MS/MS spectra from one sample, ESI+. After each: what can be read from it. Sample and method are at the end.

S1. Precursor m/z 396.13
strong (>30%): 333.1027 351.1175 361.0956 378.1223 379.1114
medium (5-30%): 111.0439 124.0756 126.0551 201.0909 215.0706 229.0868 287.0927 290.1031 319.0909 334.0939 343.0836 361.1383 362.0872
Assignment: Not annotated. Retention time: 63 s.

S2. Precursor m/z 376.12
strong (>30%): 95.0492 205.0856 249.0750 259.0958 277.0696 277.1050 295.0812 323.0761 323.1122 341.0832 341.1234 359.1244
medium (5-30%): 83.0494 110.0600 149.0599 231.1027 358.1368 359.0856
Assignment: Small ions: 83.0494 C5H7O+. Retention time: 65 s.

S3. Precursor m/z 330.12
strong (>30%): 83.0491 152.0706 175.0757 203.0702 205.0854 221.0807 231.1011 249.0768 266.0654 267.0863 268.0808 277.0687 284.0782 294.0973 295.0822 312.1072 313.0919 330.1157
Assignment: Unknown. Retention time: 65 s.

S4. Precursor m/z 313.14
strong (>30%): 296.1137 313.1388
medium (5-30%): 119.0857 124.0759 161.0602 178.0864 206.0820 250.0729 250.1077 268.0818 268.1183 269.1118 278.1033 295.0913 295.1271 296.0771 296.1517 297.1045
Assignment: Small ions: 119.0857 C9H11+. Retention time: 66 s.

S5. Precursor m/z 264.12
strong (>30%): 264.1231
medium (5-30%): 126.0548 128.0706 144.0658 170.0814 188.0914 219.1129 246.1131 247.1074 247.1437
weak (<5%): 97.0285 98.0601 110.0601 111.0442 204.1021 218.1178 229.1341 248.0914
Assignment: Small ions: 144.0658 C6H10NO3+. Retention time: 67 s.

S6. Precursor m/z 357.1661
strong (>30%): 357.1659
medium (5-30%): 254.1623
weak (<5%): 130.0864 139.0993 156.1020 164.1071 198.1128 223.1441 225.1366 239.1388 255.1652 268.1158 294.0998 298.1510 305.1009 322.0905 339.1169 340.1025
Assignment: Unknown. Retention time: 68 s.

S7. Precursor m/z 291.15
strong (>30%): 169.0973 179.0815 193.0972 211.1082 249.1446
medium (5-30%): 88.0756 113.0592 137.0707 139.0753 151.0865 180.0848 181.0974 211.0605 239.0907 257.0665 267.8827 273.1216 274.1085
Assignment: Small ions: 88.0756 C4H10NO+. Retention time: 74 s.

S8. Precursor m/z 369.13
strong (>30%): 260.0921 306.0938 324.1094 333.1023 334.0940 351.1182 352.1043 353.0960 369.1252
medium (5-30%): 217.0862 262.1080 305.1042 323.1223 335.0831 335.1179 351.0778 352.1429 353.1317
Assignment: Unknown. Retention time: 77 s.

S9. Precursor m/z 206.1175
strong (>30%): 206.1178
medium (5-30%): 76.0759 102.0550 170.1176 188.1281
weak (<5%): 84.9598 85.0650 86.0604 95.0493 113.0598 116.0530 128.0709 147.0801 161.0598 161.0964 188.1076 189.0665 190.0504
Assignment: Small ions: 128.0709 C6H10NO2+, 102.0550 C4H8NO2+, 86.0604 C4H8NO+. Retention time: 81 s.

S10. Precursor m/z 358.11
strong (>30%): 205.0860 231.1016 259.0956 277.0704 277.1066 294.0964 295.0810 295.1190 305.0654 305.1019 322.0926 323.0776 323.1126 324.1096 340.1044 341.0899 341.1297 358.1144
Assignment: Unknown. Retention time: 81 s.

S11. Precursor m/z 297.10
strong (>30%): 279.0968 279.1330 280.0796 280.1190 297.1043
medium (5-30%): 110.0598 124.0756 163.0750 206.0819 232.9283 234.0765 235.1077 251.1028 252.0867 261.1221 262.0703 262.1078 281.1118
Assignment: No confident match or formula. Retention time: 82 s.

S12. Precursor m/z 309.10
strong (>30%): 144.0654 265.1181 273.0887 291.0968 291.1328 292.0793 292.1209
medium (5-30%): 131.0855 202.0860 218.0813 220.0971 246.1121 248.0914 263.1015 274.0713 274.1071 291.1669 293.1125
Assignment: Small ions: 144.0654 C6H10NO3+, 131.0855 C10H11+. Retention time: 83 s.

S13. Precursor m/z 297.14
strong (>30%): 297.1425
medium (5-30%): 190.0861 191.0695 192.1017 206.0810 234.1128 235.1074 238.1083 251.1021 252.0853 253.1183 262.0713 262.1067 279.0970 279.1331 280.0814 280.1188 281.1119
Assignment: Unknown. Retention time: 83 s.

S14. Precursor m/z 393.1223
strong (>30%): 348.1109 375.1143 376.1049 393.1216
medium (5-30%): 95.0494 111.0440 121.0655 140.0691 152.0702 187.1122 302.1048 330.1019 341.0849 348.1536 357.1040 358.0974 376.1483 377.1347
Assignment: Small ions: 121.0655 C8H9O+, 95.0494 C6H7O+. Retention time: 88 s.

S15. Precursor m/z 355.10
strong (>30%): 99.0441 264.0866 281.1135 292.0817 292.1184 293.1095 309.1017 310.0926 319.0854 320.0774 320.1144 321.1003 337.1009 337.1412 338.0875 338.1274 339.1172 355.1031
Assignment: No confident match or formula. Retention time: 95 s.

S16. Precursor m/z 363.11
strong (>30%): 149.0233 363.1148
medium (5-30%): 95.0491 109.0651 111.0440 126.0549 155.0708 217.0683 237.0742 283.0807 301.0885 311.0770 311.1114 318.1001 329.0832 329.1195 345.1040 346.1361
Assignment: Small ions: 155.0708 C8H11O3+, 109.0651 C7H9O+. Retention time: 106 s.

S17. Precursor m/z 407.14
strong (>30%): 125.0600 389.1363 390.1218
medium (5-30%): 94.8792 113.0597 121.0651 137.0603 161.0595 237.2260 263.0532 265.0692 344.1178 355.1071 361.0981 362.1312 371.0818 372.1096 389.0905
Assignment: Small ions: 125.0600 C7H9O2+, 121.0651 C8H9O+. Retention time: 108 s.

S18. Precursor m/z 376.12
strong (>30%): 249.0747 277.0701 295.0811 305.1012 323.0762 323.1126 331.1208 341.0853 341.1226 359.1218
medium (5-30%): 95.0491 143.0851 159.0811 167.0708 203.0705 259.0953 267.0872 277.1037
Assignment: Small ions: 143.0851 C11H11+. Retention time: 110 s.

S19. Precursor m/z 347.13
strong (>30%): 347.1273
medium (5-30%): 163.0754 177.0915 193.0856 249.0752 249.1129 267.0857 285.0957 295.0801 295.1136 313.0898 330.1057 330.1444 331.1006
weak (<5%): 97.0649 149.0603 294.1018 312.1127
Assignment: No confident match or formula. Retention time: 113 s.

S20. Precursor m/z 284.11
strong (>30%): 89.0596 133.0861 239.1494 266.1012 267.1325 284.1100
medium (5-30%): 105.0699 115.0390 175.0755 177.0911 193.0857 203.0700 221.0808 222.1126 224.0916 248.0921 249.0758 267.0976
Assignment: Small ions: 115.0390 C5H7O3+, 105.0699 C8H9+, 89.0596 C4H9O2+. Retention time: 113 s.

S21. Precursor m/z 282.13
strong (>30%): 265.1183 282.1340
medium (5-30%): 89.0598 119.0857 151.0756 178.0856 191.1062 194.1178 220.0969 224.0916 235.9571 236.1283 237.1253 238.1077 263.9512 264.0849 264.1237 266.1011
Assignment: Small ions: 119.0857 C9H11+, 89.0598 C4H9O2+. Retention time: 117 s.

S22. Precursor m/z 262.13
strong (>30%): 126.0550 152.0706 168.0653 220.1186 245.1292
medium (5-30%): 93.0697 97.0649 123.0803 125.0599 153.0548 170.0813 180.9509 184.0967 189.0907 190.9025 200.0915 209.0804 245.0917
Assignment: Small ions: 93.0697 C7H9+. Retention time: 119 s.

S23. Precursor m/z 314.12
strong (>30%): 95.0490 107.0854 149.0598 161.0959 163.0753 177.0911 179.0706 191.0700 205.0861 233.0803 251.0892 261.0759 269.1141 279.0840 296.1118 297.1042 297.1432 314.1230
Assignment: Small ions: 107.0854 C8H11+. Retention time: 122 s.

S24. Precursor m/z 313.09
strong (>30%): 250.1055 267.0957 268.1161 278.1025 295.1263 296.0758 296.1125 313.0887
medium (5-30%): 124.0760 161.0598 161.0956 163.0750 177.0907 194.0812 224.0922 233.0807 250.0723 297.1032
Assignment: Small ions: 124.0760 C7H10NO+. Retention time: 123 s.

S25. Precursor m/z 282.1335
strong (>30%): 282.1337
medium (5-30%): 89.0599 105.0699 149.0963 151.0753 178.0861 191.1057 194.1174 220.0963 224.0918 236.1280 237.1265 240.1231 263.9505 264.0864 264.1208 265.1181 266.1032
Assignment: Small ions: 105.0699 C8H9+, 89.0599 C4H9O2+. Retention time: 123 s.

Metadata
Source given for the study: environmental samples
Instrument: Q Exactive
Preparation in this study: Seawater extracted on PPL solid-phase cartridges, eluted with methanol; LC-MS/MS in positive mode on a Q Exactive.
Method: positive mode
Material: seawater dissolved organic matter
Extract: PPL solid-phase extraction
Project: Marine DOM Hawaii K-Bay Survey
Tags: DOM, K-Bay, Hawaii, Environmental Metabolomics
